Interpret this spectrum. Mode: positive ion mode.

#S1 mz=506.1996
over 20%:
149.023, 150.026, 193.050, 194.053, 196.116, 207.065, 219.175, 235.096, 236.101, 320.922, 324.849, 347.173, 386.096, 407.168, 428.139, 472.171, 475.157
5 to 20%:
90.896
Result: Ion formula C25H32NO10+; adduct and structure open. A better scan would help confirm this. Eluted at 857 s.

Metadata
Source given for the study: environmental samples
Mass spectrometer: LTQ Orbitrap Elite
Material: bulk seawater dissolved organic matter
Extract: solid phase extraction, PPL 200 mg
Title: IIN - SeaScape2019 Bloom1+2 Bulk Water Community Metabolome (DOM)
Tags: Exometabolome, DOM, non-targeted Metabolomics, Ocean Community Metabolome
MassIVE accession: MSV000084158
